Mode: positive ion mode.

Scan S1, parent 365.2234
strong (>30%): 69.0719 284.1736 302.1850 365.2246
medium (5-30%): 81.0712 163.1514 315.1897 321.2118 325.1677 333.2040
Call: Not annotated.

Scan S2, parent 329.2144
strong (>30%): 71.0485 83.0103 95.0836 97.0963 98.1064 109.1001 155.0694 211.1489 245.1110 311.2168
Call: Unknown.

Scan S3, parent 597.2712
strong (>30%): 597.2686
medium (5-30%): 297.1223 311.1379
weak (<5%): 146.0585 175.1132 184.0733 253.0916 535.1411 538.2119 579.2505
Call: No confident match or formula.

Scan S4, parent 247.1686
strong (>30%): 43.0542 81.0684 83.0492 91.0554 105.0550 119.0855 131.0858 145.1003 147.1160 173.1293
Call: Ion formula probably C16H23O2+.

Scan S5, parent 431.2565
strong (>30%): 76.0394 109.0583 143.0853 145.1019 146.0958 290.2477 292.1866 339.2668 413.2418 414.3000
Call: Small ions: 146.0958 C10H12N+, 145.1019 C11H13+, 143.0853 C11H11+, 76.0394 C2H6NO2+.

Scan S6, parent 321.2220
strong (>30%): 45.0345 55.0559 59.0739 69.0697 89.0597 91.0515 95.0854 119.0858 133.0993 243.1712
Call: Small ions: 119.0858 C9H11+, 95.0854 C7H11+, 89.0597 C4H9O2+, 69.0697 C5H9+, 45.0345 C2H5O+. Often a marker: 89.0597 (polyethylene glycol unit); isomers are possible.

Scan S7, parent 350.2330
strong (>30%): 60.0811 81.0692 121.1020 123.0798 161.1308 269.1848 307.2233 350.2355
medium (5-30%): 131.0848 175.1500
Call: Small ions: 121.1020 C9H13+, 60.0811 C3H10N+.

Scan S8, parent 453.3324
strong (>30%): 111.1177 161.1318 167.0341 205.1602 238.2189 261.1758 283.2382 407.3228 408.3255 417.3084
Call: Ion formula probably C25H45N2O5+.

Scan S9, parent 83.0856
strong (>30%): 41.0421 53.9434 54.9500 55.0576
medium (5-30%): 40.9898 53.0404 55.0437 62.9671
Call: Ion formula probably C6H11+. This spectrum alone may not be enough to confirm it. Much of the strong signal is not assigned to this ion.

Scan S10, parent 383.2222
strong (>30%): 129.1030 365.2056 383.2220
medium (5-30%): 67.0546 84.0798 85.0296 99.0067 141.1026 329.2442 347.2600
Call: Small ions: 141.1026 C7H13N2O+, 129.1030 C6H13N2O+, 84.0798 C5H10N+, 67.0546 C5H7+. Often a marker: 84.0798 (lysine or pipecolate immonium); isomers are possible.

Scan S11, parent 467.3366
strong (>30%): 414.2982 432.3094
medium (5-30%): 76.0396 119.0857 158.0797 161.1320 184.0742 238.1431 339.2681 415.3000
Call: C27H47O6+; most likely C27H46O6 as [M+H]+. No structure assigned.
Annotated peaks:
339.2681 C24H35O+ loss of C3H12O5
161.1320 C12H17+
119.0857 C9H11+

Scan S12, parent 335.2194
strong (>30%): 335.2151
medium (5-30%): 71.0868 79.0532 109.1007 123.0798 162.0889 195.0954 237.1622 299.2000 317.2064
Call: Small ions: 109.1007 C8H13+.

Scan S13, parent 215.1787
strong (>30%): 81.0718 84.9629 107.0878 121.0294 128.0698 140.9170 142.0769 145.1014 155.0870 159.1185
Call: Ion formula probably C16H23+. Much of the strong signal is not assigned to this ion.

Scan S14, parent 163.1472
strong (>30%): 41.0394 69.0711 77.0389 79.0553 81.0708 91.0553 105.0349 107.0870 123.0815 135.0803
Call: Ion formula probably C12H19+. This spectrum alone may not be enough to confirm it.

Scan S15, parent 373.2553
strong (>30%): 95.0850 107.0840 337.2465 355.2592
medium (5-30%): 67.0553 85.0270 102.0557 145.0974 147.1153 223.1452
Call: Small ions: 102.0557 C4H8NO2+, 95.0850 C7H11+, 67.0553 C5H7+.

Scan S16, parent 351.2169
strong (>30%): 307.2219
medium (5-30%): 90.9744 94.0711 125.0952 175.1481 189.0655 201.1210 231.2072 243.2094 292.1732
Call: Not annotated.

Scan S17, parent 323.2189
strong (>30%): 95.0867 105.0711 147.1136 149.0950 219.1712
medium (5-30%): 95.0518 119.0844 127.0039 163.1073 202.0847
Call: No annotation.

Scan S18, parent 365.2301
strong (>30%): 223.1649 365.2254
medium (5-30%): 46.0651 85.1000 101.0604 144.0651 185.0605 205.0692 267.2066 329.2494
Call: Small ions: 144.0651 C6H10NO3+, 101.0604 C5H9O2+, 85.1000 C6H13+, 46.0651 C2H8N+. Candidate ion formulas, none certain: C16H33N2O7+, score 0.13.

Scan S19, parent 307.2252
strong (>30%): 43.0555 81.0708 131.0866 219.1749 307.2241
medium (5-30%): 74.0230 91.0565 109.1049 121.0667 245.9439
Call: Small ions: 81.0708 C6H9+, 74.0230 C2H4NO2+.

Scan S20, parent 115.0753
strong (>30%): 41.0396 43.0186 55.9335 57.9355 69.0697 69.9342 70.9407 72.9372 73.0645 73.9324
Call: Ion formula probably C6H11O2+. This spectrum alone may not be enough to confirm it. Much of the strong signal is not assigned to this ion.

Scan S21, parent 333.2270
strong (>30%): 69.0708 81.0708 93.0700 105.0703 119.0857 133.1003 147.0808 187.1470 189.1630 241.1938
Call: Candidate ion formulas, none certain: C17H33O6+, score 0.67. The first would be C17H32O6 as [M+H]+. Under C17H33O6+: fragment formulas: 189.1630 C14H21+, 187.1470 C14H19+, 147.0808 C10H11O+, 133.1003 C10H13+, 119.0857 C9H11+, 105.0703 C8H9+, 93.0700 C7H9+, 81.0708 C6H9+, 69.0708 C5H9+.

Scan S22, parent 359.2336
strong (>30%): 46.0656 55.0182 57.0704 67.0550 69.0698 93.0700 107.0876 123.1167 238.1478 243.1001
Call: Small ions: 123.1167 C9H15+, 93.0700 C7H9+, 69.0698 C5H9+, 67.0550 C5H7+, 57.0704 C4H9+, 55.0182 C3H3O+, 46.0656 C2H8N+.

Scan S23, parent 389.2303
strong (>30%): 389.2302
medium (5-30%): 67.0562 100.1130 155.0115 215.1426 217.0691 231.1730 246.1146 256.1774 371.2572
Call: Small ions: 100.1130 C6H14N+.

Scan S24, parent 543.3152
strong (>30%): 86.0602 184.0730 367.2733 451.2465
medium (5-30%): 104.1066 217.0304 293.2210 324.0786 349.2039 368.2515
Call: Small ions: 104.1066 C5H14NO+, 86.0602 C4H8NO+. Often a marker: 104.1066 (choline); isomers are possible.

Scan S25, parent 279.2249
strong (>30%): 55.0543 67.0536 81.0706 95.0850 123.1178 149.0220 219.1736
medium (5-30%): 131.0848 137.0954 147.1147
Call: Small ions: 67.0536 C5H7+, 55.0543 C4H7+.

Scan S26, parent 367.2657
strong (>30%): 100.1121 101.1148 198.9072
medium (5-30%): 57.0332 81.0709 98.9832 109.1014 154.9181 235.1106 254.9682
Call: Small ions: 109.1014 C8H13+, 100.1121 C6H14N+, 81.0709 C6H9+, 57.0332 C3H5O+.

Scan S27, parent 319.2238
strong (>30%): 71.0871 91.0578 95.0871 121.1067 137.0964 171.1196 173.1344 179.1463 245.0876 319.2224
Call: Not annotated.

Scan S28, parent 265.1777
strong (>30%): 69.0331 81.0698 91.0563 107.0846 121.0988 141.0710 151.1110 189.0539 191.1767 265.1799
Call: Precursor loses C2H2O3 to 191.1767. Small ions: 81.0698 C6H9+.

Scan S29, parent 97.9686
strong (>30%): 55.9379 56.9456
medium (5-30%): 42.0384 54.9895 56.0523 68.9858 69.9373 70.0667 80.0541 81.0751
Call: Likely inorganic or metal-containing ion.

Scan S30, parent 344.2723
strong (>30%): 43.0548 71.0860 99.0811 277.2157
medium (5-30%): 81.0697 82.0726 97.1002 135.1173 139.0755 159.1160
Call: Small ions: 135.1173 C10H15+, 99.0811 C6H11O+, 97.1002 C7H13+, 81.0697 C6H9+, 71.0860 C5H11+, 43.0548 C3H7+.

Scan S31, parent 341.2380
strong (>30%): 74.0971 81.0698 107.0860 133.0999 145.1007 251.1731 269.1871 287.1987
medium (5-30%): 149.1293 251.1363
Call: Small ions: 107.0860 C8H11+, 81.0698 C6H9+, 74.0971 C4H12N+.

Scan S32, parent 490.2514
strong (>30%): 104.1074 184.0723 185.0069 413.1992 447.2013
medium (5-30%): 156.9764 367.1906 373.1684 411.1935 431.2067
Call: Small ions: 104.1074 C5H14NO+. Often a marker: 104.1074 (choline); isomers are possible.

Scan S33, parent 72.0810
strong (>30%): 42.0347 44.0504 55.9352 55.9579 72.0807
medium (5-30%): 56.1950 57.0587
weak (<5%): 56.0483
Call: Ion formula probably C4H10N+. This spectrum alone may not be enough to confirm it.

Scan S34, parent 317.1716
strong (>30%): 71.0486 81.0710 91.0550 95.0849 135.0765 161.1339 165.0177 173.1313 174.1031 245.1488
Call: Small ions: 95.0849 C7H11+, 91.0550 C7H7+, 81.0710 C6H9+. Often a marker: 91.0550 (benzyl or tropylium); isomers are possible.

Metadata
Organism: Homo sapiens
Mass spectrometer: 6545 Q-TOF LC/MS
Dataset: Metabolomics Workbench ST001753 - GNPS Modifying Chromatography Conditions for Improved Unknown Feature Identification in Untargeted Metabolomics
